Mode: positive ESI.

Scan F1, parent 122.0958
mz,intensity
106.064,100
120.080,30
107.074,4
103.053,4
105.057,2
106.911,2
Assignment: Best ion formula, uncertain: C8H12N+. This spectrum alone may not be enough to confirm it. RT 739 s.
Candidates for C8H11N [M+H]+, with the chance of each: 2,4,6-Trimethylpyridine, Cc1cc(C)nc(C)c1, p=17%; 2,4,5-trimethylpyridine, Cc1cc(C)c(C)cn1, p=3%; other, p=80%
Peak formulas, by exact mass: 106.064 C7H8N+ (loss of CH4)

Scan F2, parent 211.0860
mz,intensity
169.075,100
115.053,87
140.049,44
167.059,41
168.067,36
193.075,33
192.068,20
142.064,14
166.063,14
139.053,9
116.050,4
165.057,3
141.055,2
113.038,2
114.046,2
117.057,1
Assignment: [M+H]+ of C13H10N2O; a weak lead is 1-acetyl beta carboline, CC(=O)c1nccc2c1[nH]c1ccccc12 or something close to it. RT 747 s.
Candidates for C13H10N2O [M+H]+, with the chance of each: 1-acetyl beta carboline, CC(=O)c1nccc2c1[nH]c1ccccc12, p=32%; 1-(1H-perimidin-2-yl)ethanone, CC(=O)C1=Nc2cccc3cccc(c23)N1, p=6%; 1-(9H-pyrido[3,4-b]indol-4-yl)ethanone, CC(=O)c1cncc2[nH]c3ccccc3c12, p=3%; other, p=59%
Peak formulas, by exact mass: 193.075 C13H9N2+ (loss of H2O); 192.068 C13H8N2+•; 169.075 C11H9N2+ (loss of C2H2O); 168.067 C11H8N2+•; 167.059 C11H7N2+ (loss of C2H4O); 142.064 C10H8N+ (loss of C3H3NO); 140.049 C10H6N+ (loss of C3H5NO); 115.053 C9H7+ (loss of C4H4N2O)

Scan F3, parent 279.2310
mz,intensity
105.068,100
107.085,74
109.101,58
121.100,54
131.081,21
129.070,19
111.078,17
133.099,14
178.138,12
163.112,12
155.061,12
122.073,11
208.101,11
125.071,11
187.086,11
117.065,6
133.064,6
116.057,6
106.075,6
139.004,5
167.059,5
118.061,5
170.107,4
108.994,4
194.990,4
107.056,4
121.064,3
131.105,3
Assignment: The ion is C18H31O2+. A better scan would help confirm this. RT 778 s.

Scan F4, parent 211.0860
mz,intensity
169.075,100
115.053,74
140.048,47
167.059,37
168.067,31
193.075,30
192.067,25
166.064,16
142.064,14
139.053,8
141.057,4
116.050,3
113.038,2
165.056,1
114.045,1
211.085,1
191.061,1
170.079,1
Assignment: [M+H]+ of C13H10N2O; a weak lead is 1-acetyl beta carboline, CC(=O)c1nccc2c1[nH]c1ccccc12 or something close to it. RT 737 s.
Candidates for C13H10N2O [M+H]+, with the chance of each: 1-acetyl beta carboline, CC(=O)c1nccc2c1[nH]c1ccccc12, p=32%; 1-(1H-perimidin-2-yl)ethanone, CC(=O)C1=Nc2cccc3cccc(c23)N1, p=6%; 1-(9H-pyrido[3,4-b]indol-4-yl)ethanone, CC(=O)c1cncc2[nH]c3ccccc3c12, p=3%; other, p=59%
Peak formulas, by exact mass: 211.085 C13H11N2O+ precursor; 193.075 C13H9N2+ (loss of H2O); 192.067 C13H8N2+•; 169.075 C11H9N2+ (loss of C2H2O); 168.067 C11H8N2+•; 167.059 C11H7N2+ (loss of C2H4O); 166.064 C12H8N+ (loss of CH3NO); 142.064 C10H8N+ (loss of C3H3NO); 140.048 C10H6N+ (loss of C3H5NO); 139.053 C11H7+ (loss of C2H4N2O); 115.053 C9H7+ (loss of C4H4N2O)

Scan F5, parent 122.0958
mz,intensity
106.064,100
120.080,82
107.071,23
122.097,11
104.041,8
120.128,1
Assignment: [M+H]+ of C8H11N; a weak lead is N,N-Dimethylaniline, CN(C)c1ccccc1 or something close to it. RT 744 s.

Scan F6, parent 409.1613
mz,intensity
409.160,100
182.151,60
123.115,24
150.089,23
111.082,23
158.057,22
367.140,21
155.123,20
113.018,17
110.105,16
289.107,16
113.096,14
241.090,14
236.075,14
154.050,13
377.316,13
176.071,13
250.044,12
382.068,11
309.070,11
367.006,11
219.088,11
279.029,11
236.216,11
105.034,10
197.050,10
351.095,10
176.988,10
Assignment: Small ions: 113.096 C7H13O+. RT 771 s.

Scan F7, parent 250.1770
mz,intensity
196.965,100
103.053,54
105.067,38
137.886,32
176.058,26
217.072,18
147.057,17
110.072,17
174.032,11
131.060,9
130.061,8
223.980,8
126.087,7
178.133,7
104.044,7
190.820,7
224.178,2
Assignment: Best ion formula, uncertain: C13H25NNaO2+. Another ion of the same compound would help confirm this. Much of the strong signal is not assigned to this ion. RT 729 s.

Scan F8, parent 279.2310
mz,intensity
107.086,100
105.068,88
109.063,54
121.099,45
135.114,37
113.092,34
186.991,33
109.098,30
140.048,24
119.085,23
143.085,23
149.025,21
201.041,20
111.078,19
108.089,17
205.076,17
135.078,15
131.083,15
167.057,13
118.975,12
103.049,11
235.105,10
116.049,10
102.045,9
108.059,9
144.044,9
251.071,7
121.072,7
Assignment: The ion is C18H31O2+. Much of the strong signal is not assigned to this ion. RT 782 s.

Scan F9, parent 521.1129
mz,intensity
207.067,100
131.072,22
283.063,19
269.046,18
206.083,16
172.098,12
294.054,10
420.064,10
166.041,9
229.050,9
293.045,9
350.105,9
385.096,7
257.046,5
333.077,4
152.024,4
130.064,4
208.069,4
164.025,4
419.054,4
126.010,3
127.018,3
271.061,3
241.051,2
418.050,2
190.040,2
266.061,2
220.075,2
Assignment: Unassigned. RT 776 s.

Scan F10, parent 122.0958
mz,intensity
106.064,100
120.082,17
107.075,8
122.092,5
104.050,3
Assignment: [M+H]+ of C8H11N; a weak lead is N,N-Dimethylaniline, CN(C)c1ccccc1 or something close to it. RT 726 s.
Candidates for C8H11N [M+H]+, with the chance of each: N,N-Dimethylaniline, CN(C)c1ccccc1, p=33%; 2,4,6-Trimethylpyridine, Cc1cc(C)nc(C)c1, p=5%; other, p=62%
Peak formulas, by exact mass: 106.064 C7H8N+ (loss of CH4)

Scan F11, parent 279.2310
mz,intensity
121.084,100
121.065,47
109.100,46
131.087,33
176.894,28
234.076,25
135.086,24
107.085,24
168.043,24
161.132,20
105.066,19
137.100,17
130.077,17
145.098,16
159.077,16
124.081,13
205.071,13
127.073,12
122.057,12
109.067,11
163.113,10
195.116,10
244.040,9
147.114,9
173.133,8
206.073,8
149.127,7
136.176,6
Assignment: Best ion formula, uncertain: C18H31O2+. Much of the strong signal is not assigned to this ion. RT 761 s.

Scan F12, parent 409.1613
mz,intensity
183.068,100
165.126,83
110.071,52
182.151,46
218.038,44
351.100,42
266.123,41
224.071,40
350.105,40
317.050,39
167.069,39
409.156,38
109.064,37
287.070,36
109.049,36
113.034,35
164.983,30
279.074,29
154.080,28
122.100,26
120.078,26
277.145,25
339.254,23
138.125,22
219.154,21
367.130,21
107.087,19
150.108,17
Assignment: Small ions: 165.126 C11H17O+, 110.071 C5H8N3+, 109.064 C7H9O+, 109.049 C3H9O4+. Possible markers: 110.071 (histidine immonium). RT 782 s.

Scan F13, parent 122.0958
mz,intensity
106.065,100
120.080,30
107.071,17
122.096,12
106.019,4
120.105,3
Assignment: [M+H]+ of C8H11N; a weak lead is N,N-Dimethylaniline, CN(C)c1ccccc1 or something close to it. RT 763 s.
Candidates for C8H11N [M+H]+, with the chance of each: N,N-Dimethylaniline, CN(C)c1ccccc1, p=34%; 2,4,6-Trimethylpyridine, Cc1cc(C)nc(C)c1, p=5%; other, p=61%
Peak formulas, by exact mass: 122.096 C8H12N+ precursor; 106.065 C7H8N+ (loss of CH4)

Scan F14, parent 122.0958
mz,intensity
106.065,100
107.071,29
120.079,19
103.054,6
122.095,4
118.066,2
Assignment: Best ion formula, uncertain: C8H12N+. This spectrum alone may not be enough to confirm it. RT 748 s.
Candidates for C8H11N [M+H]+, with the chance of each: 2,4,6-Trimethylpyridine, Cc1cc(C)nc(C)c1, p=17%; 2,4,5-trimethylpyridine, Cc1cc(C)c(C)cn1, p=3%; other, p=80%
Peak formulas, by exact mass: 122.095 C8H12N+ precursor; 106.065 C7H8N+ (loss of CH4)

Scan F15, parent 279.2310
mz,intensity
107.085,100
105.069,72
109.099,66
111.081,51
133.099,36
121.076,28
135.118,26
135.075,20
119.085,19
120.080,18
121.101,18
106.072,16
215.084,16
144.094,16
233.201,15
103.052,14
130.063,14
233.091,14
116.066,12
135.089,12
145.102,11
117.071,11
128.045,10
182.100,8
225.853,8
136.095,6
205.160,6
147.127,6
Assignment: Small ions: 121.101 C9H13+, 119.085 C9H11+, 107.085 C8H11+, 105.069 C8H9+. RT 766 s.

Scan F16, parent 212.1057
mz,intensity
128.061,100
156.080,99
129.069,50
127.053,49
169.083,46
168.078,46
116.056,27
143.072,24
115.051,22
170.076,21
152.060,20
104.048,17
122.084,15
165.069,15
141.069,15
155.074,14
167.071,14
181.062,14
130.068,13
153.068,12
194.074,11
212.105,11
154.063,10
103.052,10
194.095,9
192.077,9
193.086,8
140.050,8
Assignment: Small ions: 156.080 C11H10N+, 141.069 C11H9+, 129.069 C10H9+. RT 759 s.

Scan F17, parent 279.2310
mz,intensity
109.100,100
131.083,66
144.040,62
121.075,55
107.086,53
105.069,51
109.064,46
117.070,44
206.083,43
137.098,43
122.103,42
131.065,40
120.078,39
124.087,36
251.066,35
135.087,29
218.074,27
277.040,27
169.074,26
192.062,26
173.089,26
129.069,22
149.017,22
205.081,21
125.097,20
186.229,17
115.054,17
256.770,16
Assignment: The ion is C18H31O2+. Much of the strong signal is not assigned to this ion. RT 787 s.

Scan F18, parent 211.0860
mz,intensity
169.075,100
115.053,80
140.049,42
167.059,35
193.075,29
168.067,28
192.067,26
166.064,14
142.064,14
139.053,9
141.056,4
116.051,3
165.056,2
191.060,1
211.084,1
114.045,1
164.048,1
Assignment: [M+H]+ of C13H10N2O; a weak lead is 1-acetyl beta carboline, CC(=O)c1nccc2c1[nH]c1ccccc12 or something close to it. RT 733 s.
Candidates for C13H10N2O [M+H]+, with the chance of each: 1-acetyl beta carboline, CC(=O)c1nccc2c1[nH]c1ccccc12, p=32%; 1-(1H-perimidin-2-yl)ethanone, CC(=O)C1=Nc2cccc3cccc(c23)N1, p=6%; 1-(9H-pyrido[3,4-b]indol-4-yl)ethanone, CC(=O)c1cncc2[nH]c3ccccc3c12, p=3%; other, p=59%
Peak formulas, by exact mass: 211.084 C13H11N2O+ precursor; 193.075 C13H9N2+ (loss of H2O); 192.067 C13H8N2+•; 169.075 C11H9N2+ (loss of C2H2O); 168.067 C11H8N2+•; 167.059 C11H7N2+ (loss of C2H4O); 166.064 C12H8N+ (loss of CH3NO); 142.064 C10H8N+ (loss of C3H3NO); 140.049 C10H6N+ (loss of C3H5NO); 139.053 C11H7+ (loss of C2H4N2O); 115.053 C9H7+ (loss of C4H4N2O)

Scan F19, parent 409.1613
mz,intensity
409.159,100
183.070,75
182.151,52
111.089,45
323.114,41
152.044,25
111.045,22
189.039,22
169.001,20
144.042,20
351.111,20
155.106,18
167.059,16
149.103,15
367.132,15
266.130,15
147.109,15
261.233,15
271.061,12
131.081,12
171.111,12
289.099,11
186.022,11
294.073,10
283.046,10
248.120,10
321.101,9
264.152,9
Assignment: Small ions: 155.106 C9H15O2+, 152.044 C6H6N3O2+, 131.081 C5H11N2O2+. RT 777 s.

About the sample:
Species named by the depositors: Environmental
MS platform: Agilent 6545 LC/Q-TOF
Treatment: Clofazimine
Medium: GAM medium
Study: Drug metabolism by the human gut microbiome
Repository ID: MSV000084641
